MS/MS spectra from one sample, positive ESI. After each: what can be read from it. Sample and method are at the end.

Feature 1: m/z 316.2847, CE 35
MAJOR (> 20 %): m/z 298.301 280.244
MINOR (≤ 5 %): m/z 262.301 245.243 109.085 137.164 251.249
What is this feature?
Best ion formula, uncertain: C18H38NO3+. A better scan would help confirm this. Some main peaks are unassigned, so the spectrum may be mixed. Retention time: 30.4 min.

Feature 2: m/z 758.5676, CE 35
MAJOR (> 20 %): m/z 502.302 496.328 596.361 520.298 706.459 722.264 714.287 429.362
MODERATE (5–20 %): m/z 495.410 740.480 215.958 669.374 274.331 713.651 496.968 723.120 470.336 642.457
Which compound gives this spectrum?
Best ion formula, uncertain: C42H81NO8P+. A better scan would help confirm this. Some main peaks are unassigned, so the spectrum may be mixed. Retention time: 30.7 min.

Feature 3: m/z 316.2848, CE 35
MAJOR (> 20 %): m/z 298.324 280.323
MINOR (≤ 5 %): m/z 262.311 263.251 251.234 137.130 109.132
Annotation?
Best ion formula, uncertain: C18H38NO3+. A better scan would help confirm this. Some main peaks are unassigned, so the spectrum may be mixed. Retention time: 30.5 min.

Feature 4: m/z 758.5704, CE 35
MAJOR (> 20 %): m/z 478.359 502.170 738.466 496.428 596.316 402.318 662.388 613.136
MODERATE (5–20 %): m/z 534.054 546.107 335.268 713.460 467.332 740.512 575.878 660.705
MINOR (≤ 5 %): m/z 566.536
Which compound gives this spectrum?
Best ion formula, uncertain: C42H81NO8P+. A better scan would help confirm this. Some main peaks are unassigned, so the spectrum may be mixed. Retention time: 30.6 min.

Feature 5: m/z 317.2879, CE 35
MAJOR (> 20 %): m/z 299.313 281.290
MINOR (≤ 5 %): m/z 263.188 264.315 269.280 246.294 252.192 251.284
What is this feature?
Best ion formula, uncertain: C18H38NO3+. What was isolated is the M+1 isotope of that ion. Retention time: 30.3 min.

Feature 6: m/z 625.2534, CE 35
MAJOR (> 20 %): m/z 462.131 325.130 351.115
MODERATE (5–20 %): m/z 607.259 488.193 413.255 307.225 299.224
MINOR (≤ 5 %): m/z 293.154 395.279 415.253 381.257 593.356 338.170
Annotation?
Tentatively Grossamide or its isomer, COc1cc(C2Oc3c(OC)cc(C=CC(=O)NCCc4ccc(O)cc4)cc3C2C(=O)NCCc2ccc(O)cc2)ccc1O or a related isomer (C36H36N2O8, [M+H]+). A better scan would help confirm this. Estimated probability 0.69. Retention time: 30.0 min.
Peak assignments: 293.154 = C20H21O2+; 325.130 = C16H21O7+; 351.115 = C23H15N2O2+; 462.131 = C29H20NO5+ loss of C7H17NO3
Candidates for C36H36N2O8 [M+H]+, with the chance of each: Grossamide or its isomer, COc1cc(C2Oc3c(OC)cc(C=CC(=O)NCCc4ccc(O)cc4)cc3C2C(=O)NCCc2ccc(O)cc2)ccc1O, p=0.27; Heliotropamide, COc1cc(C=C2C(=O)N(CCc3ccc(O)cc3)C(c3ccc(O)c(OC)c3)C2C(=O)NCCc2ccc(O)cc2)ccc1O, p=0.04; COc1ccc(C2Oc3c(O)cc(C=CC(=O)NCCc4ccc(O)cc4)cc3C2C(=O)NCCc2ccc(O)cc2)cc1OC, p=0.04; COc1cc(O)cc(C2Oc3c(OC)cc(C=CC(=O)NCCc4ccc(O)cc4)cc3C2C(=O)NCCc2ccc(O)cc2)c1, p=0.03; none of these, p=0.62

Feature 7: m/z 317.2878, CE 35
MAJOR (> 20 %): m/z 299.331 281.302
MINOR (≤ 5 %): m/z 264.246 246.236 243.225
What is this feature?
Best ion formula, uncertain: C18H38NO3+. What was isolated is the M+1 isotope of that ion. Retention time: 30.4 min.

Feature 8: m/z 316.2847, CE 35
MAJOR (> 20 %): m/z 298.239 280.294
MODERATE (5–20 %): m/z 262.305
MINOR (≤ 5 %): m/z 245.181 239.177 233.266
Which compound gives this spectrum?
The ion is C18H38NO3+. A better scan would help confirm this. Some main peaks are unassigned, so the spectrum may be mixed. Retention time: 30.3 min.

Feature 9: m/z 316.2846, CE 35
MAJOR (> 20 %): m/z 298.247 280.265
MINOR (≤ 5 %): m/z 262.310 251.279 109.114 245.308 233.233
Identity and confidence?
Best ion formula, uncertain: C18H38NO3+. Some main peaks are unassigned, so the spectrum may be mixed. Retention time: 30.5 min.

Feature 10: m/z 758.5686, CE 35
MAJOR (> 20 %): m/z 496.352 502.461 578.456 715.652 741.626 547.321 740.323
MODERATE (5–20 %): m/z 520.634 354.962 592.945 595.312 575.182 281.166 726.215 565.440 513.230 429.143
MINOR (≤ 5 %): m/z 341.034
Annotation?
Best ion formula, uncertain: C42H81NO8P+. A better scan would help confirm this. Estimated probability 0.69. Retention time: 30.7 min.
Peak assignments: 502.461 = C33H60NO2+; 565.440 = C34H62O4P+ loss of C8H19NO4; 578.456 = C31H65NO6P+ loss of C11H16O2

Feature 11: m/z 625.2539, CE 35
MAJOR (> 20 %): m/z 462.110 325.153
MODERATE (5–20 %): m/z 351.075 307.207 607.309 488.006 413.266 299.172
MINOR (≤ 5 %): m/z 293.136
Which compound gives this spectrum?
Tentatively Grossamide or its isomer, COc1cc(C2Oc3c(OC)cc(C=CC(=O)NCCc4ccc(O)cc4)cc3C2C(=O)NCCc2ccc(O)cc2)ccc1O or a related isomer (C36H36N2O8, [M+H]+). A better scan would help confirm this. Estimated probability 0.69. Retention time: 29.9 min.
Peak assignments: 307.207 = C22H27O+; 325.153 = C19H21N2O3+
Candidates for C36H36N2O8 [M+H]+, with the chance of each: Grossamide or its isomer, COc1cc(C2Oc3c(OC)cc(C=CC(=O)NCCc4ccc(O)cc4)cc3C2C(=O)NCCc2ccc(O)cc2)ccc1O, p=0.27; Heliotropamide, COc1cc(C=C2C(=O)N(CCc3ccc(O)cc3)C(c3ccc(O)c(OC)c3)C2C(=O)NCCc2ccc(O)cc2)ccc1O, p=0.04; COc1ccc(C2Oc3c(O)cc(C=CC(=O)NCCc4ccc(O)cc4)cc3C2C(=O)NCCc2ccc(O)cc2)cc1OC, p=0.04; COc1cc(O)cc(C2Oc3c(OC)cc(C=CC(=O)NCCc4ccc(O)cc4)cc3C2C(=O)NCCc2ccc(O)cc2)c1, p=0.03; none of these, p=0.62

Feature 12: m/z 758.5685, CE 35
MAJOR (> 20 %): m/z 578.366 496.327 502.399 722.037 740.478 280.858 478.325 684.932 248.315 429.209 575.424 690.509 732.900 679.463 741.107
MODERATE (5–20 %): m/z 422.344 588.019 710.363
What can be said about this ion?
Best ion formula, uncertain: C42H81NO8P+. A better scan would help confirm this. Some main peaks are unassigned, so the spectrum may be mixed. Retention time: 30.6 min.

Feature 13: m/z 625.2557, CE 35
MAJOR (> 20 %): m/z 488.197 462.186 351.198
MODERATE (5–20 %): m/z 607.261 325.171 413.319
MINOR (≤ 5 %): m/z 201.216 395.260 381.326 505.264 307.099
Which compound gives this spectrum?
Tentatively Grossamide or its isomer, COc1cc(C2Oc3c(OC)cc(C=CC(=O)NCCc4ccc(O)cc4)cc3C2C(=O)NCCc2ccc(O)cc2)ccc1O or a related isomer (C36H36N2O8, [M+H]+). A better scan would help confirm this. Estimated probability 0.69. Retention time: 30.1 min.
Peak assignments: 325.171 = C23H21N2+; 462.186 = C34H24NO+ loss of C2H13NO7
Candidates for C36H36N2O8 [M+H]+, with the chance of each: Grossamide or its isomer, COc1cc(C2Oc3c(OC)cc(C=CC(=O)NCCc4ccc(O)cc4)cc3C2C(=O)NCCc2ccc(O)cc2)ccc1O, p=0.27; Heliotropamide, COc1cc(C=C2C(=O)N(CCc3ccc(O)cc3)C(c3ccc(O)c(OC)c3)C2C(=O)NCCc2ccc(O)cc2)ccc1O, p=0.04; COc1ccc(C2Oc3c(O)cc(C=CC(=O)NCCc4ccc(O)cc4)cc3C2C(=O)NCCc2ccc(O)cc2)cc1OC, p=0.04; COc1cc(O)cc(C2Oc3c(OC)cc(C=CC(=O)NCCc4ccc(O)cc4)cc3C2C(=O)NCCc2ccc(O)cc2)c1, p=0.03; none of these, p=0.62

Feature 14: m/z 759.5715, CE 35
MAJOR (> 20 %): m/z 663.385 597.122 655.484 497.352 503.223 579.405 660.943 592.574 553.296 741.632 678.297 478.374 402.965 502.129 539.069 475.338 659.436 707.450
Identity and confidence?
Best ion formula, uncertain: C42H81NO8P+. What was isolated is the M+1 isotope of that ion. Retention time: 29.5 min.

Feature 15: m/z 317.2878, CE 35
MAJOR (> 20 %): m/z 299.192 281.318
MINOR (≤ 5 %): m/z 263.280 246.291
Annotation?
Best ion formula, uncertain: C18H38NO3+. What was isolated is the M+1 isotope of that ion. Retention time: 30.4 min.

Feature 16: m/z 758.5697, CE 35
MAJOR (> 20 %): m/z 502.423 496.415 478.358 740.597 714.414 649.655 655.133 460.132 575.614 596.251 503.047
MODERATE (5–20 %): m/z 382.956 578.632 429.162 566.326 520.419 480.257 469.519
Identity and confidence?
Best ion formula, uncertain: C42H81NO8P+. A better scan would help confirm this. Some main peaks are unassigned, so the spectrum may be mixed. Retention time: 30.7 min.

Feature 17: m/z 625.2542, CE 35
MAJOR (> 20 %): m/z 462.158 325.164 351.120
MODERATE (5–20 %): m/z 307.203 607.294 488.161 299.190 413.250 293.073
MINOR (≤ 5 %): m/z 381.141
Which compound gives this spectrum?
Tentatively Grossamide or its isomer, COc1cc(C2Oc3c(OC)cc(C=CC(=O)NCCc4ccc(O)cc4)cc3C2C(=O)NCCc2ccc(O)cc2)ccc1O or a related isomer (C36H36N2O8, [M+H]+). A better scan would help confirm this. Estimated probability 0.69. Retention time: 29.9 min.
Peak assignments: 325.164 = C17H25O6+; 413.250 = C29H33O2+
Candidates for C36H36N2O8 [M+H]+, with the chance of each: Grossamide or its isomer, COc1cc(C2Oc3c(OC)cc(C=CC(=O)NCCc4ccc(O)cc4)cc3C2C(=O)NCCc2ccc(O)cc2)ccc1O, p=0.27; Heliotropamide, COc1cc(C=C2C(=O)N(CCc3ccc(O)cc3)C(c3ccc(O)c(OC)c3)C2C(=O)NCCc2ccc(O)cc2)ccc1O, p=0.04; COc1ccc(C2Oc3c(O)cc(C=CC(=O)NCCc4ccc(O)cc4)cc3C2C(=O)NCCc2ccc(O)cc2)cc1OC, p=0.04; COc1cc(O)cc(C2Oc3c(OC)cc(C=CC(=O)NCCc4ccc(O)cc4)cc3C2C(=O)NCCc2ccc(O)cc2)c1, p=0.03; none of these, p=0.62

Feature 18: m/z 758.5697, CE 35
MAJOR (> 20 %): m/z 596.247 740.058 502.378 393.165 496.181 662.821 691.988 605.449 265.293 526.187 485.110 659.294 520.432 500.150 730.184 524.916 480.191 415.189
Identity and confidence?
Best ion formula, uncertain: C42H81NO8P+. A better scan would help confirm this. Some main peaks are unassigned, so the spectrum may be mixed. Retention time: 30.6 min.

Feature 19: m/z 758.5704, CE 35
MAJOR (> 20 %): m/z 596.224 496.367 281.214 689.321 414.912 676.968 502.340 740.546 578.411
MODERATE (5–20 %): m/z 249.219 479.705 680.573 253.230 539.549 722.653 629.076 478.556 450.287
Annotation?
Best ion formula, uncertain: C42H81NO8P+. A better scan would help confirm this. Some main peaks are unassigned, so the spectrum may be mixed. Retention time: 29.4 min.

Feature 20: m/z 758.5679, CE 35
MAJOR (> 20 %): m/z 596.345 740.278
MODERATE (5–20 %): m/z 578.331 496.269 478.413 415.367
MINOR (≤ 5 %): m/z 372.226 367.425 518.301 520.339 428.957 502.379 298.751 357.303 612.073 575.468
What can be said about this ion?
Best ion formula, uncertain: C42H81NO8P+. A better scan would help confirm this. Some main peaks are unassigned, so the spectrum may be mixed. Retention time: 29.7 min.

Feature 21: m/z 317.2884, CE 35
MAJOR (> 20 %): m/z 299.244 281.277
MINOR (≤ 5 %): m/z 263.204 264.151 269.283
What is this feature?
Best ion formula, uncertain: C18H38NO3+. What was isolated is the M+1 isotope of that ion. Retention time: 30.4 min.

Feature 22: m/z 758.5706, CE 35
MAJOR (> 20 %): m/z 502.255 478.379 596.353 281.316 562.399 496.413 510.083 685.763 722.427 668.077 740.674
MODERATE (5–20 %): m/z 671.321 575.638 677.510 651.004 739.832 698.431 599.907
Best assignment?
Best ion formula, uncertain: C42H81NO8P+. A better scan would help confirm this. Some main peaks are unassigned, so the spectrum may be mixed. Retention time: 30.6 min.

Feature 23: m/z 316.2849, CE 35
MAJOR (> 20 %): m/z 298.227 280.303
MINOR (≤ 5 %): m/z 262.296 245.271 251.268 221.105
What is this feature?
Best ion formula, uncertain: C18H38NO3+. A better scan would help confirm this. Some main peaks are unassigned, so the spectrum may be mixed. Retention time: 30.4 min.

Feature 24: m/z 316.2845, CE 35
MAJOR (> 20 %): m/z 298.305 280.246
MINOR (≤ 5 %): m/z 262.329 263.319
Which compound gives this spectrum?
Best ion formula, uncertain: C18H38NO3+. A better scan would help confirm this. Some main peaks are unassigned, so the spectrum may be mixed. Retention time: 30.4 min.

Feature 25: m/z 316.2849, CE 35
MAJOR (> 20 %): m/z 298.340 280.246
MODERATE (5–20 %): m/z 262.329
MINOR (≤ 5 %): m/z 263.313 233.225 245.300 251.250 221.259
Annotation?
The ion is C18H38NO3+. A better scan would help confirm this. Some main peaks are unassigned, so the spectrum may be mixed. Retention time: 30.3 min.

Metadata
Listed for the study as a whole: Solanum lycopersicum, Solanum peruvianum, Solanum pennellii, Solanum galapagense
MS platform: LTQ-FT (Thermo Fisher Scientific)
Sample: cultivar: LA1589; organism: Solanum pimpinellifolium; tissue: fruit
Title: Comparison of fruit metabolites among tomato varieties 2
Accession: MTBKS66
